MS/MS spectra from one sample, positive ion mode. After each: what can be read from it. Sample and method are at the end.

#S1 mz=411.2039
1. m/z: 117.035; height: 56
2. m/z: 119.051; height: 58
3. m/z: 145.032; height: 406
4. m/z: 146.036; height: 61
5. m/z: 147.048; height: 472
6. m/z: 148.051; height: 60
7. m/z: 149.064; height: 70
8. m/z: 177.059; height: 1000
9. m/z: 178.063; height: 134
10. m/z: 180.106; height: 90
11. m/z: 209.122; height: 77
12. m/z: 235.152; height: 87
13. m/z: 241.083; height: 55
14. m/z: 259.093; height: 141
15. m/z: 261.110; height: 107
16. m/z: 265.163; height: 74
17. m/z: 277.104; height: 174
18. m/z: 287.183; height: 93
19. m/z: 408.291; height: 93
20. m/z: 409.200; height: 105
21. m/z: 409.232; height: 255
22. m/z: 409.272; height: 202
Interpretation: Ion formula probably C21H31O8+. A better scan would help confirm this. Retention 4.0 min.

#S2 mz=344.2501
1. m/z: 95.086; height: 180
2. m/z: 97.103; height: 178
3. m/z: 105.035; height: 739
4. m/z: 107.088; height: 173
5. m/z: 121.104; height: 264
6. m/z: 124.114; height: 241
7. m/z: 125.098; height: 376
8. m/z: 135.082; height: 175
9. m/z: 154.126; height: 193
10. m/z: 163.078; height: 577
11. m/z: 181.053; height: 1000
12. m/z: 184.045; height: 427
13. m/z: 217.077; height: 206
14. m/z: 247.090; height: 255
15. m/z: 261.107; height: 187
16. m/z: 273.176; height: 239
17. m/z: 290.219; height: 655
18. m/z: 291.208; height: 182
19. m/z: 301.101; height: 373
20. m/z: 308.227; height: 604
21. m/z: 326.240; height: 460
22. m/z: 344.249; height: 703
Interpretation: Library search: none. Formula: undetermined. Losses from the precursor: H2O to 326.240, 2 H2O to 308.227, 3 H2O to 290.219. Retention 3.8 min.

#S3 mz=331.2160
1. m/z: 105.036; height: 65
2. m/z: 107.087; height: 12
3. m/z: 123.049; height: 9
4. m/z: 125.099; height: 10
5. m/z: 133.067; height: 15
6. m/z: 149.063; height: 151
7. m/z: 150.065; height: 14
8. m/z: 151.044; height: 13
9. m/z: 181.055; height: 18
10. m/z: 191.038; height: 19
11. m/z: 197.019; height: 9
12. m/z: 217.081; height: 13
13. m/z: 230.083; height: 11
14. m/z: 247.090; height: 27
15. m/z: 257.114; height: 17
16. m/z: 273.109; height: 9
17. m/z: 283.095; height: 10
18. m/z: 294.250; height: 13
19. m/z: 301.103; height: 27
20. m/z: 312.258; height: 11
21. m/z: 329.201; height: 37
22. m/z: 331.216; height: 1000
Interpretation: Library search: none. Formula: undetermined. Fragments with one fitting formula: 107.087 C8H11+. Retention 3.8 min.

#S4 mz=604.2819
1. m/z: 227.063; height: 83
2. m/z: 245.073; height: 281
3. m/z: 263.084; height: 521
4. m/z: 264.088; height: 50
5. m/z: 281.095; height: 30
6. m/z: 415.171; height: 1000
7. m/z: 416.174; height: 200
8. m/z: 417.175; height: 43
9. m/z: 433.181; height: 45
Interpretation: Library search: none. Formula candidates: C28H46NO11S+ (score 0.08, explains 100%). Retention 3.5 min.

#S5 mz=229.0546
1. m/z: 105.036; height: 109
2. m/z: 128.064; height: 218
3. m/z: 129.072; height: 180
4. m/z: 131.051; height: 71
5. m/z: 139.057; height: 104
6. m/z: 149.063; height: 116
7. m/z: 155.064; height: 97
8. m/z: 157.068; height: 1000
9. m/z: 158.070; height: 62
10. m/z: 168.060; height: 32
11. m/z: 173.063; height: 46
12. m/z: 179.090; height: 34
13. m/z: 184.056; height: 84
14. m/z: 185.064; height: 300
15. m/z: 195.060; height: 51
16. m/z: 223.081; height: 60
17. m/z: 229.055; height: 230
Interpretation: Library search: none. Formula candidates: C10H13O4S+ (score 0.68, explains 75%). The first would be C10H12O4S as [M+H]+. Losses from the precursor: CO2 to 185.064. Retention 3.8 min.

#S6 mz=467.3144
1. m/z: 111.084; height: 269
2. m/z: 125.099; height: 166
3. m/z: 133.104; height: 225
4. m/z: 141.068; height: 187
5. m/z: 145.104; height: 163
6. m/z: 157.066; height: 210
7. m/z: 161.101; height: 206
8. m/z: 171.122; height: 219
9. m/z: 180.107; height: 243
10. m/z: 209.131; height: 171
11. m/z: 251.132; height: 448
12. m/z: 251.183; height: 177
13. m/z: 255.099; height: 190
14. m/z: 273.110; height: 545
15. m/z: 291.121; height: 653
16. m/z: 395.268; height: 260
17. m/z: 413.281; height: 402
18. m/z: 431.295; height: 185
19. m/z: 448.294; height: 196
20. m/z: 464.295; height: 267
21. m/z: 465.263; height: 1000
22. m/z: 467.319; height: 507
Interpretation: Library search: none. Formula: undetermined. Losses from the precursor: 2 H2O to 431.295, 3 H2O to 413.281. Retention 4.4 min.

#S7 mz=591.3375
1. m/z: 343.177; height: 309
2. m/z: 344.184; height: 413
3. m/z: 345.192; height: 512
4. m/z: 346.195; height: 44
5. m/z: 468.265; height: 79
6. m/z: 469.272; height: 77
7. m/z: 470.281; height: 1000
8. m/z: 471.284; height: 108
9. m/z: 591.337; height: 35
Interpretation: Ion formula probably C28H48N4NaO8+. Class: Carboxylic acids and derivatives. Another ion of the same compound would help confirm this. (p = 0.87). Retention 4.1 min.

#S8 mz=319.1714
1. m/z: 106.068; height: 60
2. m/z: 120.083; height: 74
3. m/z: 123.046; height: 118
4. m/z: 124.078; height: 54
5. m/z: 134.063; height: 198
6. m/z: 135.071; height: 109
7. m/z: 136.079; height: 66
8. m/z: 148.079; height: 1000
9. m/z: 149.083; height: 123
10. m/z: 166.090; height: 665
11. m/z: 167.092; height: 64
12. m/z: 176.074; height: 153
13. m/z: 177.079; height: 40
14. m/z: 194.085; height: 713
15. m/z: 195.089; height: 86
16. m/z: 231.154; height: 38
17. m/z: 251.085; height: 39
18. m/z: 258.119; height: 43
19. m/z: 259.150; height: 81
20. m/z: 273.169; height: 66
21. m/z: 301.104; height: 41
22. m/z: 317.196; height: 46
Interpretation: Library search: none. Formula candidates: C14H27N2O4S+ (score 0.08, explains 78%). Retention 3.8 min.

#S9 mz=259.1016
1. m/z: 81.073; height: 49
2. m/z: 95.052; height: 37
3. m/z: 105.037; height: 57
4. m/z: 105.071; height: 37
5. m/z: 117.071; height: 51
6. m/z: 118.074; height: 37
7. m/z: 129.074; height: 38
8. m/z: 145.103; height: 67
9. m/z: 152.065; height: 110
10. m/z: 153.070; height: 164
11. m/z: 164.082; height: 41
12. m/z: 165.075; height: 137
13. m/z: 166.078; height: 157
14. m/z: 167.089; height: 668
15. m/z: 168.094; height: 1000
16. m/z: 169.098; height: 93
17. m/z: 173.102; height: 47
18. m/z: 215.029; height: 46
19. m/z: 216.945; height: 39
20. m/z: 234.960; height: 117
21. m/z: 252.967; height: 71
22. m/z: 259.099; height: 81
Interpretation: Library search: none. Formula candidates: C13H15N4S+ (score 0.48, explains 60%). Retention 4.0 min.

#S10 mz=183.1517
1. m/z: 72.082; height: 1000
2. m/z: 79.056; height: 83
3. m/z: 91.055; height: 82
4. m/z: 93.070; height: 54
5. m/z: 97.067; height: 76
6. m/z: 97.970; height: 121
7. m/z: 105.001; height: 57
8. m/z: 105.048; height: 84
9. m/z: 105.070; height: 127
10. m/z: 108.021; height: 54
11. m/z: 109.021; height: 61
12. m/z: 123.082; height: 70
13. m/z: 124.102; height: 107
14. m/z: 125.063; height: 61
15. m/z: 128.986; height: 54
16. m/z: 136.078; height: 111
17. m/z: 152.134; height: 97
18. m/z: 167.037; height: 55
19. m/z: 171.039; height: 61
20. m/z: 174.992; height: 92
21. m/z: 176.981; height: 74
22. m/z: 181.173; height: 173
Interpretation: Likely formula C10H18N2O ([M+H]+, ion C10H19N2O+). A better scan would help confirm this. (p = 0.78). Retention 3.6 min.

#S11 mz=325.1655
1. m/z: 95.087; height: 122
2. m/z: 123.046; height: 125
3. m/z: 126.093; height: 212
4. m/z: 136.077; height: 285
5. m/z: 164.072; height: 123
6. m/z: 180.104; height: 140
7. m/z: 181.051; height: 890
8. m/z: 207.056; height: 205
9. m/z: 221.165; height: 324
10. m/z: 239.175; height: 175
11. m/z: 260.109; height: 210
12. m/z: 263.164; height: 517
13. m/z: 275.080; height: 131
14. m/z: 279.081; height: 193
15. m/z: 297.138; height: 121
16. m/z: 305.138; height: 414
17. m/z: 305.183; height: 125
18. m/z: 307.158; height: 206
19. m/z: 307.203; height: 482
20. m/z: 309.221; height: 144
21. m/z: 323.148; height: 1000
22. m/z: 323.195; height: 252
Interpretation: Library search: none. Formula candidates: C18H21N4O2+ (score 0.17, explains 70%). Fragments with one fitting formula: 95.087 C7H11+. Retention 3.3 min.

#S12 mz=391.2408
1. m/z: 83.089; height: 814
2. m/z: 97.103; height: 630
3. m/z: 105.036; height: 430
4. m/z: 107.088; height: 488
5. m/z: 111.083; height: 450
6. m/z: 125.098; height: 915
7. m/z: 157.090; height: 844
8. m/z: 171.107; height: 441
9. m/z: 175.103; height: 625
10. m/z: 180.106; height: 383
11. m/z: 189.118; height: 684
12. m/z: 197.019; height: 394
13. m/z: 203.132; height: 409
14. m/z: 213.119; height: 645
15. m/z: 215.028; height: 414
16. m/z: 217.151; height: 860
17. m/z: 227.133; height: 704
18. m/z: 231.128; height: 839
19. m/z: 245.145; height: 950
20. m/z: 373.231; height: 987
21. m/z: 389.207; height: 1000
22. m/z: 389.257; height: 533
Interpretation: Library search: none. Formula: undetermined. Losses from the precursor: H2O to 373.231. Retention 4.4 min.

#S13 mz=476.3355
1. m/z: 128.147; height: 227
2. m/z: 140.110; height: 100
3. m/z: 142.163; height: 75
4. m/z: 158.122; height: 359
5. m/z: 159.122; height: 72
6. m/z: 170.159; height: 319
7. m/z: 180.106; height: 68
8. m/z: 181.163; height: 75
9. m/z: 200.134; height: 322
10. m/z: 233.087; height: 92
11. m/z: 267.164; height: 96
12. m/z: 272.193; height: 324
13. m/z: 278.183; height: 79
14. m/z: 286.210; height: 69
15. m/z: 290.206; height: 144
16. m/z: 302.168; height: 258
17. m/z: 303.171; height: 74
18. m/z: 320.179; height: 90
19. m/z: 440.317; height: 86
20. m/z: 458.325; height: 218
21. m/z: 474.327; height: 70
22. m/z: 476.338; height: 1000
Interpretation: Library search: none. Formula: undetermined. Losses from the precursor: H2O to 458.325, 2 H2O to 440.317. Retention 4.3 min.

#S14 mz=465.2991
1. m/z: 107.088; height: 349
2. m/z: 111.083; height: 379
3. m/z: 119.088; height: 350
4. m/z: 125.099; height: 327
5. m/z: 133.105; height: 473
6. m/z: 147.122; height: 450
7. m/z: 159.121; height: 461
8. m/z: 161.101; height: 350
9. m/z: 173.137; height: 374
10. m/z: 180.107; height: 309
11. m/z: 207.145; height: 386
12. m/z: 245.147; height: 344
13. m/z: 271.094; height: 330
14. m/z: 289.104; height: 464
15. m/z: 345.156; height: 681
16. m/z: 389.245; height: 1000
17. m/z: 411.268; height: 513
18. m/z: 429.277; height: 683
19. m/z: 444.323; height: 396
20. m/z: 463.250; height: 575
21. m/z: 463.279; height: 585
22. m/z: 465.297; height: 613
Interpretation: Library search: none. Formula: undetermined. Losses from the precursor: 2 H2O to 429.277, 3 H2O to 411.268. Retention 4.2 min.

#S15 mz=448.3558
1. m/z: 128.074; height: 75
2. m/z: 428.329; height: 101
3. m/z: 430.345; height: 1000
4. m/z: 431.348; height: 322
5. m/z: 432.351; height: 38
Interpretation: Ion formula probably C26H46N3O3+. A better scan would help confirm this. (p = 0.71). Retention 4.0 min.

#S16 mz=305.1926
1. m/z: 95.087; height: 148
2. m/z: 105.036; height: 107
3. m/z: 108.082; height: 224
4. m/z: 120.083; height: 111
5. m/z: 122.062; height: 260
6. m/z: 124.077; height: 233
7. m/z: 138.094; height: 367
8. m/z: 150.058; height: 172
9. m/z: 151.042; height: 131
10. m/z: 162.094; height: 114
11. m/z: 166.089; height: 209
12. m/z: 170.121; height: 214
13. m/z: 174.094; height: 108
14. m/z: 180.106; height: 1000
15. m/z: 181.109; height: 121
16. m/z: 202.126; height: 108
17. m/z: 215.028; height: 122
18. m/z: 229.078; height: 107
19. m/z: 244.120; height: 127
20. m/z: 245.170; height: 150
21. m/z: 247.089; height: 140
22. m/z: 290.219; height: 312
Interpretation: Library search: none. Formula: undetermined. Losses from the precursor: C2H4O2 to 245.170. Fragments with one fitting formula: 108.082 C7H10N+, 95.087 C7H11+. Retention 3.8 min.

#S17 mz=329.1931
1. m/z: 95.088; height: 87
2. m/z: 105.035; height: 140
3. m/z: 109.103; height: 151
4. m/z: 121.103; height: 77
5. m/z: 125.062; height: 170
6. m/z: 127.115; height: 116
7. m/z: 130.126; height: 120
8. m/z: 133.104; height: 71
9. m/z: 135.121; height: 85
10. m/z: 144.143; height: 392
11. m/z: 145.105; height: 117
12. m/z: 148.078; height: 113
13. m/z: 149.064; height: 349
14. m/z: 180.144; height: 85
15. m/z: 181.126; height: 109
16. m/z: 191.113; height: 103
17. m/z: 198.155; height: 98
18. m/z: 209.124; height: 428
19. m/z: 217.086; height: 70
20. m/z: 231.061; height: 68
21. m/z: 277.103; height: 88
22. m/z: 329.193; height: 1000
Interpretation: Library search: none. Formula: undetermined. Fragments with one fitting formula: 121.103 C9H13+, 109.103 C8H13+. Retention 4.3 min.

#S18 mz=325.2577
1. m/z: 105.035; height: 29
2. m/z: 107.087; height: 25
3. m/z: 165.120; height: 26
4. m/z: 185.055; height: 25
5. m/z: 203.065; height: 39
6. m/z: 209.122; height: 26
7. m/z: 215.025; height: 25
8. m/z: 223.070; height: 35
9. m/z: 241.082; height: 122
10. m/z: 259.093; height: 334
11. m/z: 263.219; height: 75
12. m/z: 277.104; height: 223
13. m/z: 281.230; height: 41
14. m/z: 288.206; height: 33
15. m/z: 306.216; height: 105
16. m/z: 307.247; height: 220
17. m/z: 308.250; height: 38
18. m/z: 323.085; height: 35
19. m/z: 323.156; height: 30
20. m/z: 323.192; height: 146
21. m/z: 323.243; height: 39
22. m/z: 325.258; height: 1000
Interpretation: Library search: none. Formula: undetermined. Losses from the precursor: H2O to 307.247. Fragments with one fitting formula: 107.087 C8H11+. Retention 4.0 min.

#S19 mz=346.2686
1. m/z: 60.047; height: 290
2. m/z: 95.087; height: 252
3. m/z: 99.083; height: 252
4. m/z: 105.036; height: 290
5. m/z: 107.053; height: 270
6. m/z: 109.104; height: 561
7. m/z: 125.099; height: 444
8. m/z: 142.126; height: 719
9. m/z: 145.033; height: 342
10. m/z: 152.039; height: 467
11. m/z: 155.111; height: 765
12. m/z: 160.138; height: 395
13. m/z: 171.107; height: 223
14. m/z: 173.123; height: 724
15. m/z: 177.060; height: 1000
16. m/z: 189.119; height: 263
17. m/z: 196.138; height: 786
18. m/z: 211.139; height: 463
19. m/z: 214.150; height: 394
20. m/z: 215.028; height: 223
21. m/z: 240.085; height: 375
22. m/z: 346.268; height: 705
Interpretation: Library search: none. Formula: undetermined. Fragments with one fitting formula: 95.087 C7H11+. Retention 4.0 min.

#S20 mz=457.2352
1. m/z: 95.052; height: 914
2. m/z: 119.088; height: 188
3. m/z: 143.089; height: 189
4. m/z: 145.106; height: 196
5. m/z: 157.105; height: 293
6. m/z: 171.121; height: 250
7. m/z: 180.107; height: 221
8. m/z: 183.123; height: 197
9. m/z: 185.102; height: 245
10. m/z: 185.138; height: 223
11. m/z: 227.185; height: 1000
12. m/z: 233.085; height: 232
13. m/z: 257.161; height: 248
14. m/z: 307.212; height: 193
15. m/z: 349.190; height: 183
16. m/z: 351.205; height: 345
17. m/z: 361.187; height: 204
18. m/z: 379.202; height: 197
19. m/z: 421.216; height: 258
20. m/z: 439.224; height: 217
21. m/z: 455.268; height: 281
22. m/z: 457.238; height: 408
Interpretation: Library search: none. Formula: undetermined. Losses from the precursor: H2O to 439.224, 2 H2O to 421.216. Retention 4.3 min.

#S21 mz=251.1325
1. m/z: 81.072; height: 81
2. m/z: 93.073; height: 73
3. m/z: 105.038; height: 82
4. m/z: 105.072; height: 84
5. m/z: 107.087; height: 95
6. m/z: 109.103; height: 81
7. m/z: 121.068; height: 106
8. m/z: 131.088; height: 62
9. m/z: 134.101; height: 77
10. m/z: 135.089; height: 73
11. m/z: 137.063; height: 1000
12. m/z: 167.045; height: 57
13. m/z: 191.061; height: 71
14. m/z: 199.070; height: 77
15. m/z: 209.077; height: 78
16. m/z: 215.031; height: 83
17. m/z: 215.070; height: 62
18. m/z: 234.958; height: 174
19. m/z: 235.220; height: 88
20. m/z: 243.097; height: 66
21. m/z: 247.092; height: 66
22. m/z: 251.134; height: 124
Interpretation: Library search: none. Formula candidates: C11H23O4S+ (score 0.17, explains 47%). Fragments with one fitting formula: 109.103 C8H13+, 107.087 C8H11+, 81.072 C6H9+. Retention 4.3 min.

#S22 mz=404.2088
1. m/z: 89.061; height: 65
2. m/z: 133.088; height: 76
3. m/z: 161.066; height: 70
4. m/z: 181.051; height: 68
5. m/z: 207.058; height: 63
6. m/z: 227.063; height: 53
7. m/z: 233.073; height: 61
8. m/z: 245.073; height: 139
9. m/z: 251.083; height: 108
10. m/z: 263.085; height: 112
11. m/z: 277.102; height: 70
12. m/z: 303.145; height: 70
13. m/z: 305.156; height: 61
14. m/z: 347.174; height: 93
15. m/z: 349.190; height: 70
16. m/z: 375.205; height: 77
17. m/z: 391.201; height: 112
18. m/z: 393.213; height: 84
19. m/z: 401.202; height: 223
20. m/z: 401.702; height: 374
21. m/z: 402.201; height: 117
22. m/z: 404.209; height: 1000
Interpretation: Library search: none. Formula: undetermined. Fragments with one fitting formula: 89.061 C4H9O2+. Possible markers: 89.061 (polyethylene glycol unit). Retention 3.6 min.

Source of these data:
Sample origin: Homo sapiens
Acquired on: impact
Run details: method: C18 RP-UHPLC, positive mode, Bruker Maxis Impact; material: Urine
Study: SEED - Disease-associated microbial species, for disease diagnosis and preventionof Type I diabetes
